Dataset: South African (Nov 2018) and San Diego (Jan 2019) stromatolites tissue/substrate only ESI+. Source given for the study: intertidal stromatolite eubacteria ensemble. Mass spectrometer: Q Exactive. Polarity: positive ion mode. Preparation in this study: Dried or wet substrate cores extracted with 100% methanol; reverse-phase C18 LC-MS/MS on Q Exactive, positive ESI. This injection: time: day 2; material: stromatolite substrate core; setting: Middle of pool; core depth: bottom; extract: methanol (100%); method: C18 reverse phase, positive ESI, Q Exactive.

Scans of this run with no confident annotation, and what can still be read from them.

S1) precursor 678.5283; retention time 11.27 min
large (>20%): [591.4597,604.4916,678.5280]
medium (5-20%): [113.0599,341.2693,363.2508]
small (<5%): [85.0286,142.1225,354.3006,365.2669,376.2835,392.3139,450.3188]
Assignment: Tentative composition C38H73NNaO7+.
Fragment ions: m/z 85.0286 C4H5O2+ | m/z 113.0599 C6H9O2+ | m/z 341.2693 C20H37O4+ | m/z 363.2508 C20H36NaO4+ | m/z 678.5280 C38H73NNaO7+ (precursor)

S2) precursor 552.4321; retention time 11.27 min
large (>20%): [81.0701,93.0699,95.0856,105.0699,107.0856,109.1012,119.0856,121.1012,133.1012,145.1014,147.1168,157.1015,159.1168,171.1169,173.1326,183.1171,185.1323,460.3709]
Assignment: Tentative formulas, best first: C38H54N3+ 0.10. By mass alone: 173.1326 C13H17+, 171.1169 C13H15+, 159.1168 C12H15+, 157.1015 C12H13+, 147.1168 C11H15+, 145.1014 C11H13+, 133.1012 C10H13+, 121.1012 C9H13+, 119.0856 C9H11+, 109.1012 C8H13+, 107.0856 C8H11+, 105.0699 C8H9+, 95.0856 C7H11+, 93.0699 C7H9+, 81.0701 C6H9+.

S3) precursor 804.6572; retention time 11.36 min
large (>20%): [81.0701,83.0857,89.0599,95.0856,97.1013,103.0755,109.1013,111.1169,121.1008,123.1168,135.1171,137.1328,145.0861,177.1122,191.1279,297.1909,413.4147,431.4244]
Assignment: By mass alone: 145.0861 C7H13O3+, 137.1328 C10H17+, 135.1171 C10H15+, 123.1168 C9H15+, 121.1008 C9H13+, 111.1169 C8H15+, 109.1013 C8H13+, 103.0755 C5H11O2+, 97.1013 C7H13+, 95.0856 C7H11+, 89.0599 C4H9O2+, 83.0857 C6H11+, 81.0701 C6H9+.

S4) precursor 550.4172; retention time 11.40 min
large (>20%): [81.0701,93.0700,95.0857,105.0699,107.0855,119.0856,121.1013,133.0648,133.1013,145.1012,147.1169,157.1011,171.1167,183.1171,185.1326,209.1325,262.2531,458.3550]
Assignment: By mass alone: 171.1167 C13H15+, 157.1011 C12H13+, 147.1169 C11H15+, 145.1012 C11H13+, 133.1013 C10H13+, 121.1013 C9H13+, 119.0856 C9H11+, 107.0855 C8H11+, 105.0699 C8H9+, 95.0857 C7H11+, 93.0700 C7H9+, 81.0701 C6H9+.

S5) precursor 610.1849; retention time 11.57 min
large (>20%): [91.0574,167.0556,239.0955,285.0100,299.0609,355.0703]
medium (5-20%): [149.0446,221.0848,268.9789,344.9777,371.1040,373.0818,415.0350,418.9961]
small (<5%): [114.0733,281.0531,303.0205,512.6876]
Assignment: Likely siloxane background ion.

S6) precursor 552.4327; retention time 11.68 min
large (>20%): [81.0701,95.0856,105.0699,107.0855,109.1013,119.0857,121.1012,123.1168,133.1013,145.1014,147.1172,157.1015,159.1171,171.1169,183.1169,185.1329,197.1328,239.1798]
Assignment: By mass alone: 171.1169 C13H15+, 159.1171 C12H15+, 157.1015 C12H13+, 147.1172 C11H15+, 145.1014 C11H13+, 133.1013 C10H13+, 123.1168 C9H15+, 121.1012 C9H13+, 119.0857 C9H11+, 109.1013 C8H13+, 107.0855 C8H11+, 105.0699 C8H9+, 95.0856 C7H11+, 81.0701 C6H9+.

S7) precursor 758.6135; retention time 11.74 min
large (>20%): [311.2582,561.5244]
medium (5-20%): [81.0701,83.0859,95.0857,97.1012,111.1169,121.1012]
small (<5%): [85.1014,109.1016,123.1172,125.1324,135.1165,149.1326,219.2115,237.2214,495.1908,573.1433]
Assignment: Tentative formulas, best first: C43H84NO9+ 0.78. Top candidate: [M+H]+ of C43H83NO9. If C43H84NO9+: peaks explained: 561.5244 C37H69O3+, 311.2582 C19H35O3+, 237.2214 C16H29O+, 219.2115 C16H27+, 149.1326 C11H17+, 135.1165 C10H15+, 125.1324 C9H17+, 121.1012 C9H13+, 111.1169 C8H15+, 109.1016 C8H13+, 97.1012 C7H13+, 95.0857 C7H11+, 83.0859 C6H11+, 81.0701 C6H9+.

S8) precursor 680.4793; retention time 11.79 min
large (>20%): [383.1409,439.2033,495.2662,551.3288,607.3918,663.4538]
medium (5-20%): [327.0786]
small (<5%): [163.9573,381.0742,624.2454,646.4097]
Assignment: Likely Tris(2,4-di-tert-butylphenyl)phosphate, CC(C)(C)c1ccc(OP(=O)(Oc2ccc(C(C)(C)C)cc2C(C)(C)C)Oc2ccc(C(C)(C)C)cc2C(C)(C)C)c(C(C)(C)C)c1 (C42H63O4P, [M+NH4]+).
Structure candidates for C42H63O4P [M+NH4]+, most likely first: 84% Tris(2,4-di-tert-butylphenyl)phosphate, CC(C)(C)c1ccc(OP(=O)(Oc2ccc(C(C)(C)C)cc2C(C)(C)C)Oc2ccc(C(C)(C)C)cc2C(C)(C)C)c(C(C)(C)C)c1 | 16% not listed
Fragment ions: m/z 327.0786 C18H16O4P+ | m/z 383.1409 C22H24O4P+ | m/z 439.2033 C26H32O4P+ | m/z 495.2662 C30H40O4P+ (C12H27N lost) | m/z 551.3288 C34H48O4P+ (C8H19N lost) | m/z 607.3918 C38H56O4P+ (C4H11N lost) | m/z 663.4538 C42H64O4P+ (NH3 lost)

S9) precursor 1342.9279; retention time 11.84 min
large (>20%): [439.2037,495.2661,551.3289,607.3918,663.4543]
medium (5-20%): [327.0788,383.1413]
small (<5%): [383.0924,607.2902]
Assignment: Composition C84H130NO8P2+; not identified further. Another ion of the same compound would help confirm this. Much of the strong signal is not assigned to this ion.

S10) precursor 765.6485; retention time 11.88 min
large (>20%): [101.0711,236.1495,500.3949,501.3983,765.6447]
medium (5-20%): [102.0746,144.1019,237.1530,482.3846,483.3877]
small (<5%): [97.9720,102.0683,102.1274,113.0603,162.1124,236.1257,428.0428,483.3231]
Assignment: By mass alone: 102.1274 C6H16N+, 101.0711 C4H9N2O+.

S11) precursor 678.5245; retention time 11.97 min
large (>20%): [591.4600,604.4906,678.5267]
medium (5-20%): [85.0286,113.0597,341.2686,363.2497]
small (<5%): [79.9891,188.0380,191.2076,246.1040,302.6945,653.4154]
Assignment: Tentative composition C38H73NNaO7+.
Fragment ions: m/z 85.0286 C4H5O2+ | m/z 113.0597 C6H9O2+ | m/z 341.2686 C20H37O4+ | m/z 363.2497 C20H36NaO4+ | m/z 604.4906 C35H67NNaO5+ (C3H6O2 lost) | m/z 678.5267 C38H73NNaO7+ (precursor)

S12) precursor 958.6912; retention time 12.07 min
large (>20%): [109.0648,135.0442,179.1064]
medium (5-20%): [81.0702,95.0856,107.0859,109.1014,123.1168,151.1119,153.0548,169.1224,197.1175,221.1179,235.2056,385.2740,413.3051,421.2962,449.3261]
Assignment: By mass alone: 153.0548 C8H9O3+, 151.1119 C10H15O+, 123.1168 C9H15+, 109.1014 C8H13+, 107.0859 C8H11+, 95.0856 C7H11+, 81.0702 C6H9+.

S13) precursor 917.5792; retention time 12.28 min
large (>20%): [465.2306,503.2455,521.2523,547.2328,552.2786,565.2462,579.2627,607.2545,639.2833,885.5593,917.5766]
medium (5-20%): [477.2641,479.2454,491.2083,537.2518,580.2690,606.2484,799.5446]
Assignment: Tentative composition C56H77N4O7+.
Structure candidates for C56H76N4O7 [M+H]+, most likely first: 27% C=Cc1c(C)c2cc3nc(c4c5nc(cc6[nH]c(cc1[nH]2)c(C)c6CC)C(C)=C5C(=O)OC4(OC)C(=O)OC)C(CCC(=O)OCC=C(C)CCCC(C)CCCC(C)CCCC(C)C)C3C | 4% C=Cc1c2[nH]c(c1C)C=C1N=C(C(=C(O)C(=O)OC)C3=NC(=CC4=NC(=C2)C(C)=C4CC)C(C)=C3C(=O)OC)C(CCC(=O)OCC=C(C)CCCC(C)CCCC(C)CCCC(C)C)C1C | 69% not listed
Fragment ions: m/z 537.2518 C32H33N4O4+ | m/z 547.2328 C33H31N4O4+ | m/z 552.2786 C38H36N2O2+• | m/z 565.2462 C33H33N4O5+ | m/z 579.2627 C34H35N4O5+ | m/z 606.2484 C37H36NO7+ | m/z 607.2545 C35H35N4O6+ | m/z 639.2833 C36H39N4O7+ | m/z 799.5446 C53H71N2O4+ (C3H6N2O3 lost) | m/z 917.5766 C56H77N4O7+ (precursor)

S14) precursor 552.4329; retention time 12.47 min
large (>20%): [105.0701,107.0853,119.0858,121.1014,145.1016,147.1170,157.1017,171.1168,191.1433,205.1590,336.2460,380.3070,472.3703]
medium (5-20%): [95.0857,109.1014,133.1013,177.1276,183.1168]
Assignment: By mass alone: 171.1168 C13H15+, 157.1017 C12H13+, 147.1170 C11H15+, 145.1016 C11H13+, 133.1013 C10H13+, 121.1014 C9H13+, 119.0858 C9H11+, 109.1014 C8H13+, 107.0853 C8H11+, 105.0701 C8H9+, 95.0857 C7H11+.

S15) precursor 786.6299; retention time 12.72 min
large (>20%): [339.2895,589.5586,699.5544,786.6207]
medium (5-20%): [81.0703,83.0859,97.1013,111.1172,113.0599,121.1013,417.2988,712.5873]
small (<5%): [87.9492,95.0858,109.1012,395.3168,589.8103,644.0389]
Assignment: By mass alone: 121.1013 C9H13+, 113.0599 C6H9O2+, 111.1172 C8H15+, 97.1013 C7H13+, 83.0859 C6H11+, 81.0703 C6H9+.
